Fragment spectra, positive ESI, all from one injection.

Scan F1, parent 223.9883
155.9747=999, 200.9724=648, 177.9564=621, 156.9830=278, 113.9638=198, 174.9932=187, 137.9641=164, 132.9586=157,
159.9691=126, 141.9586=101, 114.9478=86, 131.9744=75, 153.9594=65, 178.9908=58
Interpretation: Likely inorganic or metal-containing ion. It comes off at 8.4 min.

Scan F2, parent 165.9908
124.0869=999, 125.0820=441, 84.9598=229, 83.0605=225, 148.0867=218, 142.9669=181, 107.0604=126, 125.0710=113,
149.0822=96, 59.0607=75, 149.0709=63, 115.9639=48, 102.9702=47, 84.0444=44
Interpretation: Likely inorganic or metal-containing ion. A better scan would help confirm this. It comes off at 8.5 min.

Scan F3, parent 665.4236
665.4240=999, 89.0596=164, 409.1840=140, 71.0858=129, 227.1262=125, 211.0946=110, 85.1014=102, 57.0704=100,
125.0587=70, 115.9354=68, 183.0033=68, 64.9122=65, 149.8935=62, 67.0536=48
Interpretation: Ion formula probably C35H62NaO10+. It comes off at 8.5 min.
Annotated peaks: 57.0704: C4H9+; 67.0536: C5H7+; 71.0858: C5H11+; 85.1014: C6H13+; 211.0946: C9H16NaO4+; 227.1262: C10H20NaO4+; 409.1840: C19H30NaO8+; 665.4240: C35H62NaO10+ (precursor)

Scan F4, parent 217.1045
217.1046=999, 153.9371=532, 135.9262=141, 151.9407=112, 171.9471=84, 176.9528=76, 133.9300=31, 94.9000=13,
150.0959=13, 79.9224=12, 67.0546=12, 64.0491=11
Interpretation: Likely inorganic or metal-containing ion. It comes off at 8.5 min.

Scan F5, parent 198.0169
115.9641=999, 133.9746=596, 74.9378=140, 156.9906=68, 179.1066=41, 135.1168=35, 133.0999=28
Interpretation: Likely inorganic or metal-containing ion. It comes off at 8.4 min.

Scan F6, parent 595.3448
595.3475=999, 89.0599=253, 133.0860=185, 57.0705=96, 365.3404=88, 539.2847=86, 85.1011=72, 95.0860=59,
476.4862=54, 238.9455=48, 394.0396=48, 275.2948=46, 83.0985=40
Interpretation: Ion formula probably C30H52NaO10+. It comes off at 8.4 min.
Annotated peaks: 57.0705: C4H9+; 85.1011: C6H13+; 89.0599: C4H9O2+; 95.0860: C7H11+; 133.0860: C6H13O3+; 539.2847: C26H44NaO10+ (C4H8 lost); 595.3475: C30H52NaO10+ (precursor)

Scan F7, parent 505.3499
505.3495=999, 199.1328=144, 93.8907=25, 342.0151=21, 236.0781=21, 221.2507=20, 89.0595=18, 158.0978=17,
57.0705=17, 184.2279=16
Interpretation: Ion formula probably C30H49O6+. A better scan would help confirm this. It comes off at 8.5 min.
Annotated peaks: 57.0705: C4H9+; 199.1328: C11H19O3+; 505.3495: C30H49O6+ (precursor)
Ranked candidates for C30H48O6 [M+H]+: CC(C)(C)OC(Cc1ccccc1)C(=O)C(C)(C)C(C)(C)OCCC(CC(=O)O)CC(=O)C(C)(C)C (17%); CC(C)(C)OC(Cc1ccccc1)C(=O)C(C)(C)C(C)(C)OCCCC(CC(=O)O)C(=O)C(C)(C)C (9%); CC(=O)OCC1OC(OCCCCCCCCCCCC(=O)OCc2ccccc2)C(C)C(C)C1C (3%); other (71%)

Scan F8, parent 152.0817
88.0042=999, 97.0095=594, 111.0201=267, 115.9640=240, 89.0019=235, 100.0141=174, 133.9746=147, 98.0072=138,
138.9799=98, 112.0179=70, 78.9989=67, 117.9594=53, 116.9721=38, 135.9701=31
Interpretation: Ion formula probably C7H10N3O+. The call may need more than this one scan. Some main peaks are unassigned, so the spectrum may be mixed. It comes off at 8.5 min.

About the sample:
Organism: Homo sapiens
Instrument: Q Exactive
Preparation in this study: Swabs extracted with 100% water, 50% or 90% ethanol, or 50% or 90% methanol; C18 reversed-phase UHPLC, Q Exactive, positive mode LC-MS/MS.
Sample: method: C18 RP-UHPLC Q Exactive positive; dose: 1 mg feces; material: feces
Dataset: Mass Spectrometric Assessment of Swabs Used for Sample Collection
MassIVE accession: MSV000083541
